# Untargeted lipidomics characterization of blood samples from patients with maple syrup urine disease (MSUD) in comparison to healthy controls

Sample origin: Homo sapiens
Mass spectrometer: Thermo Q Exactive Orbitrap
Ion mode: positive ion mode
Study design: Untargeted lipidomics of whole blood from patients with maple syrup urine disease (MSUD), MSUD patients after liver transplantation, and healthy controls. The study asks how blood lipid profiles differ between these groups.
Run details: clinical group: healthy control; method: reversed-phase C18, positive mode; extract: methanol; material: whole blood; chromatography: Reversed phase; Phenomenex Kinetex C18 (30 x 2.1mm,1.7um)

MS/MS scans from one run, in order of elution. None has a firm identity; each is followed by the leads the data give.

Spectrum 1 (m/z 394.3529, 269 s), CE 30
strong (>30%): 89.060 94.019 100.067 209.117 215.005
Ion formula C21H48NO5+; adduct and structure open. A better scan would help confirm this.

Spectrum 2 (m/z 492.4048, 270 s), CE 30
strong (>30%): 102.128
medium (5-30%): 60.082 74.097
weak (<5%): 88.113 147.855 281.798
Ion formula probably C30H54NO4+.
Assigned peaks: m/z 102.128 C6H16N+; m/z 74.097 C4H12N+; m/z 60.082 C3H10N+

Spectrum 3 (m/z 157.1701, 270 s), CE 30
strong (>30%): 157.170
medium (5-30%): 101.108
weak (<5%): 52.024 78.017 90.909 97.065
Ion formula probably C9H21N2+. A better scan would help confirm this.

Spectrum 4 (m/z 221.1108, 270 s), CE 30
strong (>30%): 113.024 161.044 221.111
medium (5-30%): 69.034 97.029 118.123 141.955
No confident formula. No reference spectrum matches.

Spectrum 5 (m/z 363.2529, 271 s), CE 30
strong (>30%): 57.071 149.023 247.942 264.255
[M+H]+ of C22H34O4; a weak lead is Diheptyl phthalate, CCCCCCCOC(=O)c1ccccc1C(=O)OCCCCCCC or something close to it. Likely class: Benzene and substituted derivatives.
Assigned peaks: m/z 149.023 C8H5O3+; m/z 57.071 C4H9+
Candidates for C22H34O4 [M+H]+, with the chance of each: 0.30 Diisoheptyl phthalate, CC(C)CCCCOC(=O)c1ccccc1C(=O)OCCCCC(C)C; 0.05 Diheptyl phthalate, CCCCCCCOC(=O)c1ccccc1C(=O)OCCCCCCC; 0.65 something else

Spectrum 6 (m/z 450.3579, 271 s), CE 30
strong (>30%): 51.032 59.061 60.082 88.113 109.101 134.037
Ion formula probably C27H48NO4+. This ion alone may not settle the call. The spectrum may be mixed.
Assigned peaks: m/z 134.037 C8H6O2+•; m/z 109.101 C8H13+

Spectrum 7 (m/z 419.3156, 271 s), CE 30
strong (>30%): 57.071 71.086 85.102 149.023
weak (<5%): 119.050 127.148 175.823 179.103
Tentative formulas, best first: C26H43O4+ 0.86. The first would be C26H42O4 as [M+H]+. Under C26H43O4+: peaks explained: 149.023 C8H5O3+, 85.102 C6H13+, 71.086 C5H11+, 57.071 C4H9+. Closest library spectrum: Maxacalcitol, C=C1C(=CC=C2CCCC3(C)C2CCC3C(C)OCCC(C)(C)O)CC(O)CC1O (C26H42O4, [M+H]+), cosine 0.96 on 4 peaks; too weak to name it.

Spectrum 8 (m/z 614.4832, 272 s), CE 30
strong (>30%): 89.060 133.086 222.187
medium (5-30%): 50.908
Ion formula probably C31H68NO10+.
Assigned peaks: m/z 222.187 C14H24NO+; m/z 133.086 C6H13O3+; m/z 89.060 C4H9O2+

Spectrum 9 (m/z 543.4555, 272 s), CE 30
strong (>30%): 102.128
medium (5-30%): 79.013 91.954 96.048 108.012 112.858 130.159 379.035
Ion formula probably C27H63N2O8+. This ion alone may not settle the call.
Assigned peaks: m/z 130.159 C8H20N+; m/z 102.128 C6H16N+

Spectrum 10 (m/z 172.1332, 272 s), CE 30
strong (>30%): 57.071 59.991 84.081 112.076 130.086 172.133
Ion C9H18NO2+, likely [M+H]+ of C9H17NO2; structure open. The spectrum may be mixed.
Assigned peaks: m/z 172.133 precursor; m/z 130.086 C6H12NO2+ (C3H6 lost); m/z 112.076 C6H10NO+ (C3H8O lost); m/z 84.081 C5H10N+ (C4H8O2 lost); m/z 57.071 C4H9+

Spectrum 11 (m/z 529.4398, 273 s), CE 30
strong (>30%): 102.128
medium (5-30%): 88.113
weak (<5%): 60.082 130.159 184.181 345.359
No confident formula. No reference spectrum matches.

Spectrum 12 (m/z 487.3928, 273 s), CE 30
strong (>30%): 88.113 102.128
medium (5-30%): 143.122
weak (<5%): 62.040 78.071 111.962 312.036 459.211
No confident formula. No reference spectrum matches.

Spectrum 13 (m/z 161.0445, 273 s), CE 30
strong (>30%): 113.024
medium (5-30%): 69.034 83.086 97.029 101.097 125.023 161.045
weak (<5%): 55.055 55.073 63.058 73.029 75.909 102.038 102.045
Ion formula probably C6H9O5+.
Assigned peaks: m/z 161.045 precursor; m/z 125.023 C6H5O3+ (2 H2O lost); m/z 113.024 C5H5O3+ (CH4O2 lost); m/z 97.029 C5H5O2+ (CH2O2 + H2O lost); m/z 73.029 C3H5O2+ (C3H4O3 lost); m/z 69.034 C4H5O+ (C2H4O4 lost); m/z 55.055 C4H7+
Candidates for C6H8O5 [M+H]+, with the chance of each: 0.13 2-(1,2-dihydroxyethyl)-4-hydroxy-2H-furan-5-one, O=C1OC(C(O)CO)C=C1O; 0.05 2-[(1S)-1,2-dihydroxyethyl]-3-hydroxy-2H-furan-5-one, O=C1C=C(O)C(C(O)CO)O1; 0.82 something else

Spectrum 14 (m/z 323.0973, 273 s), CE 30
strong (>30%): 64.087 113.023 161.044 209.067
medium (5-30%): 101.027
Ion formula probably C12H19O10+. A better scan would help confirm this.
Assigned peaks: m/z 209.067 C7H13O7+; m/z 161.044 C6H9O5+; m/z 113.023 C5H5O3+

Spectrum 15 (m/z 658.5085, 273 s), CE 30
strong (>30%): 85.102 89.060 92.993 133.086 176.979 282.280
Ion formula probably C33H72NO11+.
Assigned peaks: m/z 282.280 C18H36NO+; m/z 133.086 C6H13O3+; m/z 89.060 C4H9O2+; m/z 85.102 C6H13+

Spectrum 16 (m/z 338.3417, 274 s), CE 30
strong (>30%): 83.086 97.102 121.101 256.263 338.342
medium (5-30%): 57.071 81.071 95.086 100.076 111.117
Likely the lipid FA 22:1 amide (C22H43NO, [M+H]+).
Assigned peaks: m/z 338.342 precursor; m/z 121.101 C9H13+; m/z 111.117 C8H15+; m/z 100.076 C5H10NO+; m/z 97.102 C7H13+; m/z 95.086 C7H11+; m/z 83.086 C6H11+; m/z 81.071 C6H9+; m/z 57.071 C4H9+

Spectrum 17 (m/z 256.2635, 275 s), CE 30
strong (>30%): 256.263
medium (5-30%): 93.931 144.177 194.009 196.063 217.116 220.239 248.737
Ion formula probably C16H34NO+. A better scan would help confirm this.

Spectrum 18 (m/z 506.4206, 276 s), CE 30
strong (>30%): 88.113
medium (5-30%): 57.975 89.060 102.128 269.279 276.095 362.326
Tentative formulas, best first: C31H56NO4+ 0.37. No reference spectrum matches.

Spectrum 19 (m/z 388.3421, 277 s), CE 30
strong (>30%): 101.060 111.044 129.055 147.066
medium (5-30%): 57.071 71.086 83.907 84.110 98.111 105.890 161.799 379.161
[M+NH4]+ of C22H42O4, probably Di(2-ethylhexyl) adipate, CCCCC(CC)COC(=O)CCCCC(=O)OCC(CC)CCCC. Likely class: Fatty Acyls.
Assigned peaks: m/z 147.066 C6H11O4+; m/z 129.055 C6H9O3+; m/z 111.044 C6H7O2+; m/z 101.060 C5H9O2+; m/z 71.086 C5H11+; m/z 57.071 C4H9+ (*CCCC)
Candidates for C22H42O4 [M+NH4]+, with the chance of each: 0.89 Di(2-ethylhexyl) adipate, CCCCC(CC)COC(=O)CCCCC(=O)OCC(CC)CCCC; 0.11 something else
